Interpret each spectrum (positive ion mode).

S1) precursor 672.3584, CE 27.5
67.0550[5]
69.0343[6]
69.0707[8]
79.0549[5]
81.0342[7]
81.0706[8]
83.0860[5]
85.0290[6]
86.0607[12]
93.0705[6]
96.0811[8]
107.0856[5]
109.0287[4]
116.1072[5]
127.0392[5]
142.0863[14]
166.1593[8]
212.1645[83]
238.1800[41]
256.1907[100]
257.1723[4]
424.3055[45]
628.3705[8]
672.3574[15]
Ranked ion formulas (unconfirmed): C33H54NO13+ 0.67. Assuming C33H54NO13+: fragment formulas: 628.3705 C32H54NO11+, 424.3055 C24H42NO5+, 256.1907 C14H26NO3+, 238.1800 C14H24NO2+, 212.1645 C12H22NO2+, 166.1593 C11H20N+, 127.0392 C6H7O3+, 109.0287 C6H5O2+, 107.0856 C8H11+, 93.0705 C7H9+, 85.0290 C4H5O2+, 83.0860 C6H11+, 81.0706 C6H9+, 81.0342 C5H5O+, 79.0549 C6H7+, 69.0707 C5H9+, 69.0343 C4H5O+, 67.0550 C5H7+. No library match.

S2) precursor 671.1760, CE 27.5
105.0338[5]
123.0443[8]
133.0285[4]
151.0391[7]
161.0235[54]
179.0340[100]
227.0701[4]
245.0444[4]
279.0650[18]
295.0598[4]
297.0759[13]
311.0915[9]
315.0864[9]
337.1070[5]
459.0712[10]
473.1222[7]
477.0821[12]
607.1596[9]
Tentative composition C36H31O13+. Estimated probability 0.84.
Annotated peaks: 607.1596 C35H27O10+ loss of CH2O2 + H2O; 477.0821 C25H17O10+; 459.0712 C25H15O9+; 337.1070 C20H17O5+; 315.0864 C17H15O6+; 311.0915 C18H15O5+; 297.0759 C17H13O5+; 295.0598 C17H11O5+; 279.0650 C17H11O4+; 245.0444 C13H9O5+; 227.0701 C14H11O3+; 179.0340 C9H7O4+; 161.0235 C9H5O3+; 151.0391 C8H7O3+; 133.0285 C8H5O2+; 123.0443 C7H7O2+; 105.0338 C7H5O+

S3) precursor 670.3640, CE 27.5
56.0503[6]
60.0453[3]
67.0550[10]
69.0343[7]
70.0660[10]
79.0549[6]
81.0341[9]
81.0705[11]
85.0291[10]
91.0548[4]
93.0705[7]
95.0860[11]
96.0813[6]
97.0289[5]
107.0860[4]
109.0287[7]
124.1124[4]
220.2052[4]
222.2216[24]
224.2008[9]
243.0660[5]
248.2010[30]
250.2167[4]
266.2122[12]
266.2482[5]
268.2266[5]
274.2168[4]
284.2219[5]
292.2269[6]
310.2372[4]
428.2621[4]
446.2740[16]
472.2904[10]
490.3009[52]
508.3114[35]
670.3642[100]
Tentative composition C30H56NO15+. Estimated probability 0.59.
Chance of each structure for C30H55NO15 [M+H]+: O=C(CCCCCCCCCC1NC(CO)C(O)C1OC1OC(CO)C(O)C(O)C1O)CCCOC1OC(CO)C(O)C(O)C1O 21%; something else 79%
Annotated peaks: 670.3642 precursor; 508.3114 C24H46NO10+; 490.3009 C24H44NO9+; 472.2904 C24H42NO8+; 310.2372 C18H32NO3+; 292.2269 C18H30NO2+; 284.2219 C16H30NO3+; 274.2168 C18H28NO+; 268.2266 C16H30NO2+; 266.2482 C17H32NO+; 266.2122 C16H28NO2+; 250.2167 C16H28NO+; 248.2010 C16H26NO+; 243.0660 C14H11O4+; 224.2008 C14H26NO+; 222.2216 C15H28N+; 124.1124 C8H14N+; 109.0287 C6H5O2+; 107.0860 C8H11+; 97.0289 C5H5O2+; 96.0813 C6H10N+; 95.0860 C7H11+; 93.0705 C7H9+; 91.0548 C7H7+; 85.0291 C4H5O2+; 81.0705 C6H9+; 81.0341 C5H5O+; 79.0549 C6H7+; 70.0660 C4H8N+; 69.0343 C4H5O+; 67.0550 C5H7+; 60.0453 C2H6NO+; 56.0503 C3H6N+

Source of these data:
Study organism: Morus alba
MS platform: Q Exactive
Title: Reference metabolome of Morus alba, several tissues, redundant spectra removed
